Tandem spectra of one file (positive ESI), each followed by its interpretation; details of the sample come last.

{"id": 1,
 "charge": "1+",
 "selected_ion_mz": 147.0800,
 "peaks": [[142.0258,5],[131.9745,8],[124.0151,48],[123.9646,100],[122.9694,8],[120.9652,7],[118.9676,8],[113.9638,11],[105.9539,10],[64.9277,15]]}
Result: Ion formula probably C10H11O+. This spectrum alone may not be enough to confirm it. Some main peaks are unassigned, so the spectrum may be mixed. tR 47 s.

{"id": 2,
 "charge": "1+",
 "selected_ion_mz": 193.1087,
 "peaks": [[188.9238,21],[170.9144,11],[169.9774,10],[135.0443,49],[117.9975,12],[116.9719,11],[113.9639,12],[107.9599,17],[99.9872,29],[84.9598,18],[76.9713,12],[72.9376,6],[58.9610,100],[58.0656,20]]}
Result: The ion is C9H13N4O+. A better scan would help confirm this. Some main peaks are unassigned, so the spectrum may be mixed. tR 47 s.

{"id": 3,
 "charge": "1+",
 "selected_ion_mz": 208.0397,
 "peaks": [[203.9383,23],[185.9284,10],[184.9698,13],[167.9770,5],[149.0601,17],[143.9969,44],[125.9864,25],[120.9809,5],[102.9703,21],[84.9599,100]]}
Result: Reads as inorganic or metal-containing ion. tR 54 s.

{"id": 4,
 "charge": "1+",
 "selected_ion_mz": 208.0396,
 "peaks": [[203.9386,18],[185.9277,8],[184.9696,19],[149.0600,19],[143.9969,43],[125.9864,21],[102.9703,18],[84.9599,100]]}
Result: Reads as inorganic or metal-containing ion. tR 106 s.

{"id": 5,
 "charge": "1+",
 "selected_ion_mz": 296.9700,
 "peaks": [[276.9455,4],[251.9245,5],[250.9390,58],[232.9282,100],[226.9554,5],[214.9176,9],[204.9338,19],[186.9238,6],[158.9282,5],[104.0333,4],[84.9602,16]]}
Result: Reads as inorganic or metal-containing ion. tR 58 s.

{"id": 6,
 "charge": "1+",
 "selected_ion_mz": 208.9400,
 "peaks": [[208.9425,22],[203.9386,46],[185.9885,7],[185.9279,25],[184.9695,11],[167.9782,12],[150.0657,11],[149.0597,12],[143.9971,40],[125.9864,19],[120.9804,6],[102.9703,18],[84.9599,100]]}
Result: Reads as inorganic or metal-containing ion. tR 53 s.

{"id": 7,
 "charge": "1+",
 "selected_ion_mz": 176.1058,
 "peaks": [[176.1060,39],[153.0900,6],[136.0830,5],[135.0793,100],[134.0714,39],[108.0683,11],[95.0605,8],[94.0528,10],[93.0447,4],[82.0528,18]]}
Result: No annotation. tR 45 s.

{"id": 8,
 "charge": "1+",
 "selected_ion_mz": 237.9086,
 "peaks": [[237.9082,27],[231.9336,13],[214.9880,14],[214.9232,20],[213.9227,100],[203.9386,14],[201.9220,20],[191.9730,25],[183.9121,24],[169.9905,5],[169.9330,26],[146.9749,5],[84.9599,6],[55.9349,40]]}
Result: Reads as inorganic or metal-containing ion. tR 61 s.

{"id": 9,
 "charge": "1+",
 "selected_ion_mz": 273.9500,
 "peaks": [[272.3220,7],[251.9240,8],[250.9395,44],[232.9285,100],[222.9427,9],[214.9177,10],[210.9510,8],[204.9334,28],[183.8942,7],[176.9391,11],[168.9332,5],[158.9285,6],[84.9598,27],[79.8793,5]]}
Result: Reads as inorganic or metal-containing ion. tR 91 s.

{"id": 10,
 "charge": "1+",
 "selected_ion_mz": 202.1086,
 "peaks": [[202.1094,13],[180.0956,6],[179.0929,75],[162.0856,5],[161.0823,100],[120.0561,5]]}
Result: The ion is C10H12N5+. A better scan would help confirm this. tR 5 s.
Peak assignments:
m/z 202.1094 C10H12N5+ precursor
m/z 161.0823 C8H9N4+ loss of C2H3N
m/z 120.0561 C6H6N3+ loss of C4H6N2

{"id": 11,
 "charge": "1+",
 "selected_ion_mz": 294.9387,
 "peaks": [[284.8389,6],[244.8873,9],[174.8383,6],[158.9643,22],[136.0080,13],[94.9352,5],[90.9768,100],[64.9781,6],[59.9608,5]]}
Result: Reads as inorganic or metal-containing ion. tR 90 s.

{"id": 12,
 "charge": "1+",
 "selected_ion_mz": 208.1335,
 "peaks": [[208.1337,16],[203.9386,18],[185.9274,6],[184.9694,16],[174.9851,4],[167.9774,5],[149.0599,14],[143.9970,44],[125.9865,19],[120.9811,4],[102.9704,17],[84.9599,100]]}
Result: Ion formula probably C12H18NO2+. Some main peaks are unassigned, so the spectrum may be mixed. tR 107 s.

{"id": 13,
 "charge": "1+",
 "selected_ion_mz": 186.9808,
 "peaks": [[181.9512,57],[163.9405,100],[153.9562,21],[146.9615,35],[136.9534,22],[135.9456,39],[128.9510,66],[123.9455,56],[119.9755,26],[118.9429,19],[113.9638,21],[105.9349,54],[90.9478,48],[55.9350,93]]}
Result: Reads as inorganic or metal-containing ion. tR 57 s.

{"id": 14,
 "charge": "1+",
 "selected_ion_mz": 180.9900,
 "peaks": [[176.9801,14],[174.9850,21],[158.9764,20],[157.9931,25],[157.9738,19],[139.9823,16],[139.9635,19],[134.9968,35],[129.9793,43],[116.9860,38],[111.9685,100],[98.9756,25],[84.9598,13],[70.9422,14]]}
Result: Reads as inorganic or metal-containing ion. tR 58 s.

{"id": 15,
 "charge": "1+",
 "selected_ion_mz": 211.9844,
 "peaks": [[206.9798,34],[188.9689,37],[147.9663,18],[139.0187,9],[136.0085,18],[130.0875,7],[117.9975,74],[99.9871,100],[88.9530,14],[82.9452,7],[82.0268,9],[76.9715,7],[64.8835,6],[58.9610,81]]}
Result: Reads as inorganic or metal-containing ion. tR 104 s.

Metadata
MS platform: Q-Exactive plus
Run details: method: MS1 resolution 35K, TOP4; run type: standard; material: NIST standard mixture; dose: 0.1 relative concentration
Study: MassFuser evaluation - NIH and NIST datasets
